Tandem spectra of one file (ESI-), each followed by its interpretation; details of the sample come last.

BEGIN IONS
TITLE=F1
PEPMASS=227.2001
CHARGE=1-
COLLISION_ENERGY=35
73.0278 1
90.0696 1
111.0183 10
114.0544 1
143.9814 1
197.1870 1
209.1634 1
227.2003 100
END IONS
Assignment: Best ion formula, uncertain: C14H27O2-. This scan alone may not settle the call. Eluted at 170 s.

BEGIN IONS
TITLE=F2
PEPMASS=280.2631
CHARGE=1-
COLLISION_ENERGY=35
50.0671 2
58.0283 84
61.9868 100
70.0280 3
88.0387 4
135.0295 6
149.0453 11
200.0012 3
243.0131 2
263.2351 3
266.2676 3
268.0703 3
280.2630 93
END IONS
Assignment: Ion formula C18H34NO-; adduct and structure open. This scan alone may not settle the call. Much of the strong signal is not assigned to this ion. Eluted at 189 s.

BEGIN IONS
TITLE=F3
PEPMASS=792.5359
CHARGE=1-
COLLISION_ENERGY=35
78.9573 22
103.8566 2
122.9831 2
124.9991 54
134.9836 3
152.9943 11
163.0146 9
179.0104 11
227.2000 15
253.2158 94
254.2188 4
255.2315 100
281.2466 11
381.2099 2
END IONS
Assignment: [M-H]- of C41H80NO11P; a weak lead is CCCCCCCCCCCCCCCC(=O)OCC(COP(=O)(O)OCCNC(=O)OCCOC)OC(=O)CCCCCCCCCCCCCCC or something close to it. Eluted at 199 s.
Chance of each structure for C41H80NO11P [M-H]-: CCCCCCCCCCCCCCCC(=O)OCC(COP(=O)(O)OCCNC(=O)OCCOC)OC(=O)CCCCCCCCCCCCCCC, p=0.51; other, p=0.49

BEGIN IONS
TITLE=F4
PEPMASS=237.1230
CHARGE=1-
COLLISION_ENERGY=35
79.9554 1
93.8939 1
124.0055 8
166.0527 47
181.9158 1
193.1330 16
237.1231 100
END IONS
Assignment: Losses from the precursor: CO2 to 193.1330. Best ion formula, uncertain: C12H17N2O3-. This scan alone may not settle the call. Eluted at 195 s.

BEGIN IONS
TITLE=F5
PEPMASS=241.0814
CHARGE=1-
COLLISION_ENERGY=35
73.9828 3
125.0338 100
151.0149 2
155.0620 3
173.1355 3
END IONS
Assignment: Best ion formula, uncertain: C10H13N2O5-. Eluted at 173 s.
Chance of each structure for C10H14N2O5 [M-H]-: Thymidine, Cc1cn(C2CC(O)C(CO)O2)c(=O)[nH]c1=O, p=0.32; other, p=0.68

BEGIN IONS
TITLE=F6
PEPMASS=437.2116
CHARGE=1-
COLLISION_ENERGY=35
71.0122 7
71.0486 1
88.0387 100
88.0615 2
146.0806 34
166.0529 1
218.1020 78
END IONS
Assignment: Ion formula C18H33N2O10-; adduct and structure open. Eluted at 189 s.

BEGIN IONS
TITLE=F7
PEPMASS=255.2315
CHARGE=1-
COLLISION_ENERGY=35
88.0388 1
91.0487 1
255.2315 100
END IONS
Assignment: Best ion formula, uncertain: C16H31O2-. This scan alone may not settle the call. Eluted at 176 s.

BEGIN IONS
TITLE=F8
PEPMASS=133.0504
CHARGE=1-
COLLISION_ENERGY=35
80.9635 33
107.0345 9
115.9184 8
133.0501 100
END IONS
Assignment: Best ion formula, uncertain: C5H9O4-. Eluted at 180 s.

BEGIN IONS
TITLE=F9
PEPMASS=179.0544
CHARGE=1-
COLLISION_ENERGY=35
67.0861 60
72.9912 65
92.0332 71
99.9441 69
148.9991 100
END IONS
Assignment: Best ion formula, uncertain: C6H11O6-. This scan alone may not settle the call. Much of the strong signal is not assigned to this ion. The spectrum may be mixed. Eluted at 179 s.

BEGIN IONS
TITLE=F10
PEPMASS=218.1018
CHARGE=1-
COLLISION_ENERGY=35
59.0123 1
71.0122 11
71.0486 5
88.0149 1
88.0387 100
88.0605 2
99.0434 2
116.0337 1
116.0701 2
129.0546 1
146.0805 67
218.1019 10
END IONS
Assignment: pantothenic acid, CC(C)(CO)C(O)C(=O)NCCC(=O)O; C9H17NO5, [M-H]-. No standard was run. Eluted at 176 s.

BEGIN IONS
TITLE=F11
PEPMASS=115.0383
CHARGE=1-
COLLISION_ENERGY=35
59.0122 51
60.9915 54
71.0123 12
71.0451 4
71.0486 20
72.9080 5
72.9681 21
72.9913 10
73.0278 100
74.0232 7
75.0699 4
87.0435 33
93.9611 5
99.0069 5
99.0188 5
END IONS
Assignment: Losses from the precursor: CO to 87.0435, C2H2O to 73.0278. The spectrum may be mixed. Eluted at 192 s.

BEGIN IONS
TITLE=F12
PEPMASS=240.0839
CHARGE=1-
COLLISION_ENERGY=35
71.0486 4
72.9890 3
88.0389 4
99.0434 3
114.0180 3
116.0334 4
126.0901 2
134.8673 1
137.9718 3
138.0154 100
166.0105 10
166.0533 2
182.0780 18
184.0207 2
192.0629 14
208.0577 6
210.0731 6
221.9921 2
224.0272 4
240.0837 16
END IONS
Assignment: Ion formula C9H15NNaO5-; adduct and structure open. Another ion of the same compound would help confirm this. Much of the strong signal is not assigned to this ion. Eluted at 199 s.

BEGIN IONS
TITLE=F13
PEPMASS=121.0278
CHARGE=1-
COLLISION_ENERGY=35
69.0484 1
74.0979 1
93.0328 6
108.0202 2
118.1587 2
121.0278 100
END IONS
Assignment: Losses from the precursor: CO to 93.0328. Eluted at 186 s.

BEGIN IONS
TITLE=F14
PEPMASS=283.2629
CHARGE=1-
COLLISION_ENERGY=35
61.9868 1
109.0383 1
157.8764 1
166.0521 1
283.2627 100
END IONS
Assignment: Ion formula C18H35O2-; adduct and structure open. Eluted at 186 s.

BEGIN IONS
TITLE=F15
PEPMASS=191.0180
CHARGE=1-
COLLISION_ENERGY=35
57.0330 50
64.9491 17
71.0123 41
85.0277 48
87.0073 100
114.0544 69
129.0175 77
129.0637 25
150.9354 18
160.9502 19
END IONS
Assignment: Likely formula C6H8O7 ([M-H]-, ion C6H7O7-). Much of the strong signal is not assigned to this ion. Eluted at 186 s.

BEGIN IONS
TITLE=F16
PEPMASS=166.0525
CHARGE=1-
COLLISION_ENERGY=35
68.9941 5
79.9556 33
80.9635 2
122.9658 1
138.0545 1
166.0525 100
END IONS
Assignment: Reads as inorganic or metal-containing ion. This scan alone may not settle the call. Eluted at 177 s.

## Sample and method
Organism: Mus musculus
Acquired on: Thermo Q Exactive Orbitrap
Genotype: wild type dam
Treatment: 13C-glucose infusion of dam for 3 hours
Material: fetal brain
Time: embryonic day 15
Health: normal pregnancy (euglycemic)
Data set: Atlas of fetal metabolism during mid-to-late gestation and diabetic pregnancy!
